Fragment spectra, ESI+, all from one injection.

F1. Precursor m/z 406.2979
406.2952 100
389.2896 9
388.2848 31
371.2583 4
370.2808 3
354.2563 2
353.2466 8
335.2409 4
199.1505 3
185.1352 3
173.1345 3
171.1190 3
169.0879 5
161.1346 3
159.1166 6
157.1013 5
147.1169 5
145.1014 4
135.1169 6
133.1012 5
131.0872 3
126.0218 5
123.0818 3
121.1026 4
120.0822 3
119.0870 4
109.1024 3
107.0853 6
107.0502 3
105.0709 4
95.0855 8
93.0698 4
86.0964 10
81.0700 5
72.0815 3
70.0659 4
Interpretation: The ion is C24H40NO4+. This scan alone may not settle the call. It comes off at 3.2 min.
Peak assignments: 406.2952: C24H40NO4+ precursor | 388.2848: C24H38NO3+ (H2O lost) | 371.2583: C24H35O3+ (H2O + NH3 lost) | 353.2466: C24H33O2+ (2 H2O + NH3 lost) | 169.0879: C12H11N+• | 159.1166: C12H15+ | 157.1013: C12H13+ | 147.1169: C11H15+ | 145.1014: C11H13+ | 135.1169: C10H15+ | 133.1012: C10H13+ | 109.1024: C8H13+ | 107.0853: C8H11+ | 107.0502: C7H7O+ | 105.0709: C8H9+ | 95.0855: C7H11+ | 93.0698: C7H9+ | 86.0964: C5H12N+ | 81.0700: C6H9+ | 72.0815: C4H10N+ | 70.0659: C4H8N+
Possible structures for C24H36O4 [M+NH4]+ (probability): 3,6-Diketocholanic acid, CC(CCC(=O)O)C1CCC2C3CC(=O)C4CC(=O)CCC4(C)C3CCC12C, p=0.07 | 3,7-Diketocholanic acid, CC(CCC(=O)O)C1CCC2C3C(=O)CC4CC(=O)CCC4(C)C3CCC12C, p=0.04 | CC(CCC(=O)O)C1CCC2C3CCC4CC(=O)C(=O)CC4(C)C3CCC12C, p=0.03 | something else, p=0.86

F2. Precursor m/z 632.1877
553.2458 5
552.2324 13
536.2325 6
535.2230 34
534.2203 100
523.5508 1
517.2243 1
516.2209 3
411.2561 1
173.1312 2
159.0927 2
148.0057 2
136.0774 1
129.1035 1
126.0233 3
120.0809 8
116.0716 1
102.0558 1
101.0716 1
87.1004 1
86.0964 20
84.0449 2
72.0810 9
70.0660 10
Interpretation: Mass differences fit SO3 to 552.2324. Small ions: 120.0809 C8H10N+, 86.0964 C5H12N+, 72.0810 C4H10N+, 70.0660 C4H8N+. Often a marker: 86.0964 (leucine or isoleucine immonium); isomers are possible. It comes off at 3.2 min.

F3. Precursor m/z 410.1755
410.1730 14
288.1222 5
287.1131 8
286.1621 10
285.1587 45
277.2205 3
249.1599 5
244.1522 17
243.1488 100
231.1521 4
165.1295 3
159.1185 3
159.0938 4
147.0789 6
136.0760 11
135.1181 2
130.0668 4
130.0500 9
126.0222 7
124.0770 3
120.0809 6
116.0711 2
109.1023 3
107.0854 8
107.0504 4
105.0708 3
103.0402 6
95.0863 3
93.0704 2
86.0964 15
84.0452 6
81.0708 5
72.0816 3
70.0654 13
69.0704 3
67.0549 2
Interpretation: Best ion formula, uncertain: C19H28N3O5S+. It comes off at 3.2 min.
Peak assignments: 410.1730: C19H28N3O5S+ precursor | 288.1222: C16H18NO4+ (C3H10N2OS lost) | 285.1587: C17H21N2O2+ (C2H7NO3S lost) | 249.1599: C14H21N2O2+ (C5H7NO3S lost) | 243.1488: C15H19N2O+ (C4H9NO4S lost) | 231.1521: C11H23N2OS+ (C8H5NO4 lost) | 159.0938: C7H15N2S+ | 136.0760: C8H10NO+ | 130.0500: C5H8NO3+ | 126.0222: C2H8NO3S+ | 120.0809: C8H10N+ | 107.0854: C8H11+ | 103.0402: C4H7O3+ | 86.0964: C5H12N+ | 84.0452: C4H6NO+ | 81.0708: C6H9+ | 70.0654: C4H8N+

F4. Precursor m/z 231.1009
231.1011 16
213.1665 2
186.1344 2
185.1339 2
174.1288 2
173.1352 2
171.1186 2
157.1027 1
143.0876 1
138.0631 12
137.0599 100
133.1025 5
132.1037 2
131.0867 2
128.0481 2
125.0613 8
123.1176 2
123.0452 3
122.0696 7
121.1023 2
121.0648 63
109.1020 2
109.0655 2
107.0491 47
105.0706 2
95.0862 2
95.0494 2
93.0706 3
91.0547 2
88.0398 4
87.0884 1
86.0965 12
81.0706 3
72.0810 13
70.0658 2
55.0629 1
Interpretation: Small ions: 86.0965 C5H12N+, 72.0810 C4H10N+. It comes off at 3.2 min.

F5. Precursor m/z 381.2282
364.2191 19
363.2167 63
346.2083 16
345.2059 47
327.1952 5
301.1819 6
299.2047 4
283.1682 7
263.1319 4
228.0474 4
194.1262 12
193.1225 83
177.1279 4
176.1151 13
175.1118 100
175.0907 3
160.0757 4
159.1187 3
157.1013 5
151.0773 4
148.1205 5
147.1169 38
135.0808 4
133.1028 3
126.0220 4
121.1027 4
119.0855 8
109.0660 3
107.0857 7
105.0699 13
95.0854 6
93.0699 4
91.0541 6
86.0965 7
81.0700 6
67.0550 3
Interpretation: Likely formula C21H32O6 ([M+H]+, ion C21H33O6+). It comes off at 3.2 min.
Peak assignments: 363.2167: C21H31O5+ (H2O lost) | 345.2059: C21H29O4+ (2 H2O lost) | 327.1952: C21H27O3+ (3 H2O lost) | 301.1819: C19H25O3+ (C2H8O3 lost) | 283.1682: C19H23O2+ (C2H10O4 lost) | 193.1225: C12H17O2+ (C9H16O4 lost) | 177.1279: C12H17O+ | 175.1118: C12H15O+ | 157.1013: C12H13+ | 147.1169: C11H15+ | 119.0855: C9H11+ | 107.0857: C8H11+ | 105.0699: C8H9+ | 95.0854: C7H11+ | 91.0541: C7H7+ | 81.0700: C6H9+

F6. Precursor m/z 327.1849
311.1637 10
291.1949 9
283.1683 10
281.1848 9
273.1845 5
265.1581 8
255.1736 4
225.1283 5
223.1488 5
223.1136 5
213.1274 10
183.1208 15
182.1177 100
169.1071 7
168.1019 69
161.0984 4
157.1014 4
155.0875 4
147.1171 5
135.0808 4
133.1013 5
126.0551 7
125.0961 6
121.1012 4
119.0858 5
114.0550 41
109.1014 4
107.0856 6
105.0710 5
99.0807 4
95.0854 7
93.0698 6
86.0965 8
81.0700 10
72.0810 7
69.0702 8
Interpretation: Small ions: 114.0550 C5H8NO2+, 107.0856 C8H11+, 105.0710 C8H9+, 95.0854 C7H11+, 93.0698 C7H9+, 86.0965 C5H12N+, 81.0700 C6H9+, 72.0810 C4H10N+, 69.0702 C5H9+. It comes off at 3.2 min.

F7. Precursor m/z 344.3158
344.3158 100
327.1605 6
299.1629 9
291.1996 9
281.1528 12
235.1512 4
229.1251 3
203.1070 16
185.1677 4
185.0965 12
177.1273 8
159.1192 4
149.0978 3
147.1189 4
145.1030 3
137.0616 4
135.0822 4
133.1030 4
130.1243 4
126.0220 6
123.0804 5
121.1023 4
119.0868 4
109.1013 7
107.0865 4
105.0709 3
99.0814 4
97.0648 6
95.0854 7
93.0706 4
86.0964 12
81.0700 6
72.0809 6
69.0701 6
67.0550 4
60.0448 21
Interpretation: Best ion formula, uncertain: C20H42NO3+. It comes off at 3.2 min.

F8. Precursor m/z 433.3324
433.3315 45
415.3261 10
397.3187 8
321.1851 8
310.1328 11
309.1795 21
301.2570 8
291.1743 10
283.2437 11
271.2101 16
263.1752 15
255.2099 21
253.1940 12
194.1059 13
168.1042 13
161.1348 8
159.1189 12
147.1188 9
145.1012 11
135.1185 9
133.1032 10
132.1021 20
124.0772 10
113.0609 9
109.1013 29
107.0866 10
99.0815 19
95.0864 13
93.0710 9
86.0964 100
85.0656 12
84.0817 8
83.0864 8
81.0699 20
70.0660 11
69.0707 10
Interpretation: Small ions: 145.1012 C11H13+, 113.0609 C6H9O2+, 109.1013 C8H13+, 107.0866 C8H11+, 99.0815 C6H11O+, 95.0864 C7H11+, 93.0710 C7H9+, 86.0964 C5H12N+, 85.0656 C5H9O+, 84.0817 C5H10N+, 83.0864 C6H11+, 81.0699 C6H9+, 70.0660 C4H8N+, 69.0707 C5H9+. Often a marker: 86.0964 (leucine or isoleucine immonium); isomers are possible. It comes off at 3.2 min.

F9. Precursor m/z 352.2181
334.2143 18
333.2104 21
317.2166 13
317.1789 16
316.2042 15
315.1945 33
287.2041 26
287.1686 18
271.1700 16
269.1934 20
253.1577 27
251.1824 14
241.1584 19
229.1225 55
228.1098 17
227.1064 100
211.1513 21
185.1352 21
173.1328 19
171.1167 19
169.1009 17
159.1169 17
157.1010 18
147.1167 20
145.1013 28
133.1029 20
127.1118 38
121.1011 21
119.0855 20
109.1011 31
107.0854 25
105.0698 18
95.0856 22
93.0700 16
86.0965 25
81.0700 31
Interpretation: Small ions: 147.1167 C11H15+, 145.1013 C11H13+, 121.1011 C9H13+, 119.0855 C9H11+, 109.1011 C8H13+, 107.0854 C8H11+, 105.0698 C8H9+, 95.0856 C7H11+, 93.0700 C7H9+, 86.0965 C5H12N+, 81.0700 C6H9+. Often a marker: 86.0965 (leucine or isoleucine immonium); isomers are possible. It comes off at 3.2 min.

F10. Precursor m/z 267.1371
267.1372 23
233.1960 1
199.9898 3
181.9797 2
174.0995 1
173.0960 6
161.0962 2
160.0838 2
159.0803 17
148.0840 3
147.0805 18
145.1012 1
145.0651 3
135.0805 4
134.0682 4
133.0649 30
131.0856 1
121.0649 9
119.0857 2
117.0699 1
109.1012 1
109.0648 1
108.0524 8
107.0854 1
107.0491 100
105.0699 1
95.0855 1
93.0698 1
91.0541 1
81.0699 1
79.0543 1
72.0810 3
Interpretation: Likely formula C18H18O2 ([M+H]+, ion C18H19O2+). It comes off at 3.2 min.
Peak assignments: 267.1372: C18H19O2+ precursor | 173.0960: C12H13O+ (C6H6O lost) | 159.0803: C11H11O+ (C7H8O lost) | 147.0805: C10H11O+ (C8H8O lost) | 133.0649: C9H9O+ (C9H10O lost) | 121.0649: C8H9O+ (C10H10O lost) | 107.0491: C7H7O+ (C11H12O lost)
Possible structures for C18H18O2 [M+H]+ (probability): 4b,5,6,10b,11,12-hexahydrochrysene-2,8-diol, Oc1ccc2c(c1)CCC1c3ccc(O)cc3CCC21, p=0.08 | Oc1ccc2c(c1)CCC1(C2)Cc2ccc(O)cc2C1, p=0.05 | Oc1ccc2c(c1)CC1(CC2)Cc2ccc(O)cc2C1, p=0.04 | something else, p=0.83

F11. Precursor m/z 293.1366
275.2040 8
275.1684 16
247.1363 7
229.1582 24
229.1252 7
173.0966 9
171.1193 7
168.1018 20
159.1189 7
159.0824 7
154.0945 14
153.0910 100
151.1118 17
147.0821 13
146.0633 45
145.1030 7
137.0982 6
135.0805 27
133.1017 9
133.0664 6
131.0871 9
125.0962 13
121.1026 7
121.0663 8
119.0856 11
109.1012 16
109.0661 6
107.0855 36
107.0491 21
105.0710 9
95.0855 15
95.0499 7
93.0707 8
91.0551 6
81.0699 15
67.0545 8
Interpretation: Likely formula C16H20O5 ([M+H]+, ion C16H21O5+). It comes off at 3.2 min.
Peak assignments: 173.0966: C12H13O+ (C4H8O4 lost) | 153.0910: C9H13O2+ (C7H8O3 lost) | 151.1118: C10H15O+ (C6H6O4 lost) | 135.0805: C9H11O+ (C7H10O4 lost) | 133.1017: C10H13+ (C6H8O5 lost) | 125.0962: C8H13O+ (C8H8O4 lost) | 119.0856: C9H11+ (C7H10O5 lost) | 109.1012: C8H13+ (C8H8O5 lost) | 107.0855: C8H11+ (C8H10O5 lost) | 107.0491: C7H7O+ (C9H14O4 lost) | 105.0710: C8H9+ (C8H12O5 lost) | 95.0855: C7H11+ (C9H10O5 lost) | 95.0499: C6H7O+ (C10H14O4 lost) | 93.0707: C7H9+ | 91.0551: C7H7+ | 81.0699: C6H9+ | 67.0545: C5H7+

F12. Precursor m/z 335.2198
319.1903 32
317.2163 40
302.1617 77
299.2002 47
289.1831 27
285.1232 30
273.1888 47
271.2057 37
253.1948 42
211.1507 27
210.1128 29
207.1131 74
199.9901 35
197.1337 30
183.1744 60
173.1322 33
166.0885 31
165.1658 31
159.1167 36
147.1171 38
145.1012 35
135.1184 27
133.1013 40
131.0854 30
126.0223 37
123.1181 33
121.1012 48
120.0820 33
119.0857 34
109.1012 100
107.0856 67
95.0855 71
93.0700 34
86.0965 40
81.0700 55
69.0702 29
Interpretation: Mass differences fit 2 H2O to 299.2002, CH2O2 + H2O to 271.2057. Small ions: 173.1322 C13H17+, 159.1167 C12H15+, 147.1171 C11H15+, 145.1012 C11H13+, 133.1013 C10H13+, 131.0854 C10H11+, 121.1012 C9H13+, 120.0820 C8H10N+, 119.0857 C9H11+, 109.1012 C8H13+, 107.0856 C8H11+, 95.0855 C7H11+, 93.0700 C7H9+, 86.0965 C5H12N+, 81.0700 C6H9+, 69.0702 C5H9+. Often a marker: 120.0820 (phenylalanine immonium), 86.0965 (leucine or isoleucine immonium); isomers are possible. It comes off at 3.2 min.

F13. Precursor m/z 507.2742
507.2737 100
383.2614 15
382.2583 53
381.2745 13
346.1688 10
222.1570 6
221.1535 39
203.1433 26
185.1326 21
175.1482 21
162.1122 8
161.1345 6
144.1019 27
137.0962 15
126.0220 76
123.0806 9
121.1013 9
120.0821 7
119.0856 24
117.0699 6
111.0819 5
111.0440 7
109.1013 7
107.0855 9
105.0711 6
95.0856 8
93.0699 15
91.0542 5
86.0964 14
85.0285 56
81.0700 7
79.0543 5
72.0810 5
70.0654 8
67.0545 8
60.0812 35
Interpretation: Likely formula C23H42N2O8S ([M+H]+, ion C23H43N2O8S+). It comes off at 3.2 min.
Peak assignments: 507.2737: C23H43N2O8S+ precursor | 382.2583: C21H36NO5+ (C2H7NO3S lost) | 381.2745: C21H37N2O4+ (C2H6O4S lost) | 346.1688: C16H28NO5S+ (C7H15NO3 lost) | 221.1535: C14H21O2+ | 203.1433: C14H19O+ | 185.1326: C14H17+ | 175.1482: C13H19+ | 162.1122: C7H16NO3+ | 144.1019: C7H14NO2+ | 137.0962: C9H13O+ | 126.0220: C2H8NO3S+ | 123.0806: C8H11O+ | 121.1013: C9H13+ | 119.0856: C9H11+ | 117.0699: C9H9+ | 111.0440: C6H7O2+ | 109.1013: C8H13+ | 107.0855: C8H11+ | 105.0711: C8H9+ | 95.0856: C7H11+ | 93.0699: C7H9+ | 91.0542: C7H7+ | 86.0964: C5H12N+ | 85.0285: C4H5O2+ | 81.0700: C6H9+ | 79.0543: C6H7+ | 72.0810: C4H10N+ | 70.0654: C4H8N+ | 67.0545: C5H7+ | 60.0812: C3H10N+
Possible structures for C23H42N2O8S [M+H]+ (probability): C[N+](C)(C)CC(CC(=O)[O-])OC(=O)CCCCCCCC=CCCCC(=O)NCCS(=O)(=O)O (in silico), p=0.11 | something else, p=0.89

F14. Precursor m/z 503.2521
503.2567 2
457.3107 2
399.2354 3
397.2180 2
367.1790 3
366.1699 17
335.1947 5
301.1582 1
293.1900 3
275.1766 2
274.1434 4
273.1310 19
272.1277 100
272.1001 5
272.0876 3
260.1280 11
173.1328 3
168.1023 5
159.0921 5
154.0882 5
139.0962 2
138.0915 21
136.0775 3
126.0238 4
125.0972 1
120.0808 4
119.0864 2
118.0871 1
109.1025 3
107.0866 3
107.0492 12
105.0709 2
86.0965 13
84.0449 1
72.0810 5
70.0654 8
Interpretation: Small ions: 86.0965 C5H12N+, 72.0810 C4H10N+, 70.0654 C4H8N+. It comes off at 3.2 min.

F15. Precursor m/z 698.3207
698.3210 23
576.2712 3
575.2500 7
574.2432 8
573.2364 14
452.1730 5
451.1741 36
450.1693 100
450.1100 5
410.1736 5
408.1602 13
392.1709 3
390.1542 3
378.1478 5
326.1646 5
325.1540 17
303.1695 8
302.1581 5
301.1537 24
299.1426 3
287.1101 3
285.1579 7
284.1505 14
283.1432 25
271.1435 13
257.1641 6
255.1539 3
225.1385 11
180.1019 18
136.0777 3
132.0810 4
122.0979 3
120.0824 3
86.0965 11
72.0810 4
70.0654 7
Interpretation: Likely formula C35H47N5O8S ([M+H]+, ion C35H48N5O8S+). Likely class: Tetrapyrroles and derivatives. It comes off at 3.2 min.
Peak assignments: 698.3210: C35H48N5O8S+ precursor | 573.2364: C28H37N4O7S+ (C7H11NO lost) | 303.1695: C17H23N2O3+ | 257.1641: C16H21N2O+ | 180.1019: C10H14NO2+ | 132.0810: C9H10N+ | 86.0965: C5H12N+ | 72.0810: C4H10N+ | 70.0654: C4H8N+

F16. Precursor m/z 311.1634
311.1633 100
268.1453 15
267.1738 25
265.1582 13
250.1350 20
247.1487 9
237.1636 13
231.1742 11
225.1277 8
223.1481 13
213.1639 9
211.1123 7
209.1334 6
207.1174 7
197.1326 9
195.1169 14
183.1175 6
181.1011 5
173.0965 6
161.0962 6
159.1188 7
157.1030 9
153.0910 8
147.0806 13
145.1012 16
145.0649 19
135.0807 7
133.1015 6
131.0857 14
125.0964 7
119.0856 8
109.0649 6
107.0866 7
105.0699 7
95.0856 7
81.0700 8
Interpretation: Best ion formula, uncertain: C20H23O3+. This scan alone may not settle the call. It comes off at 3.2 min.
Peak assignments: 311.1633: C20H23O3+ precursor | 268.1453: C18H20O2+• | 267.1738: C19H23O+ (CO2 lost) | 265.1582: C19H21O+ (CH2O2 lost) | 250.1350: C18H18O+• | 247.1487: C19H19+ (CH2O2 + H2O lost) | 237.1636: C18H21+ (C2H2O3 lost) | 225.1277: C16H17O+ (C4H6O2 lost) | 223.1481: C17H19+ (C3H4O3 lost) | 213.1639: C16H21+ (C4H2O3 lost) | 211.1123: C15H15O+ (C5H8O2 lost) | 209.1334: C16H17+ (C4H6O3 lost) | 207.1174: C16H15+ (C4H8O3 lost) | 197.1326: C15H17+ (C5H6O3 lost) | 195.1169: C15H15+ (C5H8O3 lost) | 183.1175: C14H15+ (C6H8O3 lost) | 181.1011: C14H13+ (C6H10O3 lost) | 173.0965: C12H13O+ (C8H10O2 lost) | 161.0962: C11H13O+ (C9H10O2 lost) | 153.0910: C9H13O2+ (C11H10O lost) | 147.0806: C10H11O+ (C10H12O2 lost) | 145.1012: C11H13+ (C9H10O3 lost) | 145.0649: C10H9O+ (C10H14O2 lost) | 135.0807: C9H11O+ (C11H12O2 lost) | 133.1015: C10H13+ (C10H10O3 lost) | 131.0857: C10H11+ (C10H12O3 lost) | 125.0964: C8H13O+ (C12H10O2 lost) | 119.0856: C9H11+ (C11H12O3 lost) | 109.0649: C7H9O+ | 107.0866: C8H11+ | 105.0699: C8H9+ | 95.0856: C7H11+ | 81.0700: C6H9+

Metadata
Sample origin: Mus musculus
Instrument: Q-Exactive
Preparation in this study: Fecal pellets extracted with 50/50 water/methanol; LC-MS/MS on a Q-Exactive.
Medium: high-fat diet
Material: feces
Latitude and longitude as deposited: 32.84 N, 117.26 W
Extract: 50/50 water/methanol
Genotype: LDLR knockout
Setting: In chamber
Dose: 8 weeks
Time: collection 13
Treatment: intermittent hypoxia (IHH)
Cage: 2
Study: Mouse Fecal Metabolites
Accession: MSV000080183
